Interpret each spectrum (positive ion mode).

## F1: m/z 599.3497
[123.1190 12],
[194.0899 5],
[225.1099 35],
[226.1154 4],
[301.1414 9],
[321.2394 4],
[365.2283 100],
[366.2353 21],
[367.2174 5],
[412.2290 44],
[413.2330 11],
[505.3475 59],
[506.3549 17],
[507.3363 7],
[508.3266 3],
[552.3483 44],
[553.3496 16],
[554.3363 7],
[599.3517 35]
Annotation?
Ion formula probably C33H52NaO8+. This scan alone may not settle the call. RT 6.3 min.

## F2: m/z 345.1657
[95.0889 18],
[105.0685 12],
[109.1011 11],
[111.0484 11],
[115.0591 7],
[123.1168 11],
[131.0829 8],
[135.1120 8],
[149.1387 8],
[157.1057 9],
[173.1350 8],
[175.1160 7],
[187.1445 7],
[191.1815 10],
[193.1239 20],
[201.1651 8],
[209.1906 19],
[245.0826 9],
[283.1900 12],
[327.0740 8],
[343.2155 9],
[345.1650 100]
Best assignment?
Small ions: 149.1387 C5H17N4O+, 123.1168 C9H15+, 109.1011 C8H13+. RT 6.4 min.

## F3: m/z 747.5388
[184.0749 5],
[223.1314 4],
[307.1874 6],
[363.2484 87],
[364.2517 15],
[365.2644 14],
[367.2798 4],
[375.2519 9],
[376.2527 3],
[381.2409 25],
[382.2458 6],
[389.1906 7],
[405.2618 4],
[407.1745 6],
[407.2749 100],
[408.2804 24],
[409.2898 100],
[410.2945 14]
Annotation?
Ion formula probably C41H77N2NaO6P+. Another ion of the same compound would help confirm this. RT 6.6 min.

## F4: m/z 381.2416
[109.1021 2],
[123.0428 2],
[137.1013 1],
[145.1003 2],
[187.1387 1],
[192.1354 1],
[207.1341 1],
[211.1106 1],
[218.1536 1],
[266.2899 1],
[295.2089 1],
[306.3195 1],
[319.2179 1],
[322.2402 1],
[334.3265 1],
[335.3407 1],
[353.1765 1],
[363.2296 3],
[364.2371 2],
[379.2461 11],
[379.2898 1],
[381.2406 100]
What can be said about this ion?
Precursor loses H2O to 363.2296. Small ions: 109.1021 C8H13+. RT 6.6 min.

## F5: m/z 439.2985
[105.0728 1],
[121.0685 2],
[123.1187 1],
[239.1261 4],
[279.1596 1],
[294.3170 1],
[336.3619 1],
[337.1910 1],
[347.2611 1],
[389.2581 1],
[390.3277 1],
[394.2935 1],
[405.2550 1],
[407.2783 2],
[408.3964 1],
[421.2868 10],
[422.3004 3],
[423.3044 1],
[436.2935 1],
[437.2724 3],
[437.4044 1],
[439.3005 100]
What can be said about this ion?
Precursor loses H2O to 421.2868. RT 6.6 min.

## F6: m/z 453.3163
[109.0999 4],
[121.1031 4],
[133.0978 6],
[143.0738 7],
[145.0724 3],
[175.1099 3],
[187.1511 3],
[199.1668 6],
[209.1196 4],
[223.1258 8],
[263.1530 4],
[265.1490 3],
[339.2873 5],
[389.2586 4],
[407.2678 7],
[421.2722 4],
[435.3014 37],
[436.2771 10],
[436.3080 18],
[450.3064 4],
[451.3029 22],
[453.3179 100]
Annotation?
Ion formula probably C27H43NNaO3+. The selected precursor is its M+1 isotope peak. RT 7.5 min.

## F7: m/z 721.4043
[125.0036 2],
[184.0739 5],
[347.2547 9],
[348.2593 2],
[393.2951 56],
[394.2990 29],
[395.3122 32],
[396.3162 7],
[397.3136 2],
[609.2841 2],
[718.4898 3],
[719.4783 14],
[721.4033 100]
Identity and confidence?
No annotation. RT 7.6 min.

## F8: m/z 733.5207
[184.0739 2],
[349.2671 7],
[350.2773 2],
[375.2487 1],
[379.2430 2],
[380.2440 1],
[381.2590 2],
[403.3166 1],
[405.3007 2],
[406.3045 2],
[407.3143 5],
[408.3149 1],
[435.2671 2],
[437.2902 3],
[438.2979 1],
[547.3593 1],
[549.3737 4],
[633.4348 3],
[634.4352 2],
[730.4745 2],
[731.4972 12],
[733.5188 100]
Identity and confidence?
Ion formula probably C43H74O7P+. Another ion of the same compound would help confirm this. RT 7.8 min.

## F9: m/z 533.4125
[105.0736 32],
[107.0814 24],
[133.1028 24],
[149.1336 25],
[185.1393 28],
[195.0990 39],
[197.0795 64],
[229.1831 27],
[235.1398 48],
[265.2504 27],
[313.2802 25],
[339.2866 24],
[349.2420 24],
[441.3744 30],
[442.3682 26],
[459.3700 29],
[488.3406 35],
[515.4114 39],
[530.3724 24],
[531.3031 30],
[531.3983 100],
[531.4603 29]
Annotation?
Small ions: 149.1336 C11H17+. RT 8.0 min.

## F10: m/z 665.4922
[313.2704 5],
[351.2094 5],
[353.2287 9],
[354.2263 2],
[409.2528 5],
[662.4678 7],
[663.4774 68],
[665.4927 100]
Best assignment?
Ion formula probably C37H70NaO8+. This scan alone may not settle the call. RT 8.1 min.

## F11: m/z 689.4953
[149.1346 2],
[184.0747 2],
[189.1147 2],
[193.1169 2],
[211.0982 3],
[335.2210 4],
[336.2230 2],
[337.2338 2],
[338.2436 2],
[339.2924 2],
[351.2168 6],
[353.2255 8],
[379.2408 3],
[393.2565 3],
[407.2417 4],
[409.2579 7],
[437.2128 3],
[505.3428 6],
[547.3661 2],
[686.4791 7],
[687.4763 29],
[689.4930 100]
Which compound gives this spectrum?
Ion formula probably C39H70NaO8+. The call may need more than this one scan. RT 8.1 min.

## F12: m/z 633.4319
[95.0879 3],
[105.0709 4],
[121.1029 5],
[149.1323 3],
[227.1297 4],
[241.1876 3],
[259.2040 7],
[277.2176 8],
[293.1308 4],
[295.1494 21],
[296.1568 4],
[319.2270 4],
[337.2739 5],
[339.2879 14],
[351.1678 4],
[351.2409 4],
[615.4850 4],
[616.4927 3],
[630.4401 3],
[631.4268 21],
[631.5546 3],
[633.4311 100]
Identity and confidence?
Small ions: 149.1323 C11H17+. RT 8.3 min.

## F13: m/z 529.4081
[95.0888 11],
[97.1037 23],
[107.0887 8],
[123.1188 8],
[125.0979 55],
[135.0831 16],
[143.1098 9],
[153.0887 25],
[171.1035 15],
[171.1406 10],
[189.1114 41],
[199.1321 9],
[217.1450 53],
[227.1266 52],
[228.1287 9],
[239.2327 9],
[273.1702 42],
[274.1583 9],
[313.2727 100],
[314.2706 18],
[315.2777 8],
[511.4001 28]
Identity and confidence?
Ion formula probably C30H57O7+. Confidence 0.77. RT 8.4 min.
Peak formulas, by exact mass: 189.1114 C9H17O4+ | 199.1321 C11H19O3+ | 217.1450 C11H21O4+ | 227.1266 C12H19O4+ | 273.1702 C14H25O5+ | 313.2727 C19H37O3+ | 511.4001 C30H55O6+ (loss of H2O)

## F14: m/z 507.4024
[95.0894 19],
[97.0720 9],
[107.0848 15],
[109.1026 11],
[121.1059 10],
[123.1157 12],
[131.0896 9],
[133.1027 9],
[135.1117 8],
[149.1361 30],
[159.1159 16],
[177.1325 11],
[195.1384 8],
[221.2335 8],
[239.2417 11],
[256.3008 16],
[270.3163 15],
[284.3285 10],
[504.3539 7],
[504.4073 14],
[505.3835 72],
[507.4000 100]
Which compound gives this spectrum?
Ion formula probably C31H55O5+. RT 8.5 min.

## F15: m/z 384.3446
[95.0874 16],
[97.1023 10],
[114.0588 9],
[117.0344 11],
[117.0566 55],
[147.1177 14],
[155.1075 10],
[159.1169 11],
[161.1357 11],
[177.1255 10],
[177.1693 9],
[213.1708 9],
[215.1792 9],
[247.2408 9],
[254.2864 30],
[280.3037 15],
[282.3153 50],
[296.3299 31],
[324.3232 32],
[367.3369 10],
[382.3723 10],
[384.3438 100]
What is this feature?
Precursor loses C2H4O2 to 324.3232. Small ions: 159.1169 C12H15+, 155.1075 C9H15O2+, 97.1023 C7H13+. Tentative formulas, best first: C23H46NO3+ (score 0.45, explains 60%). RT 8.5 min.

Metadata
Source given for the study: animalia
Mass spectrometer: maXis
Preparation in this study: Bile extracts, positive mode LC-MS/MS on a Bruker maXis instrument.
Method: positive mode LC-MS/MS, maXis
Material: bile
Title: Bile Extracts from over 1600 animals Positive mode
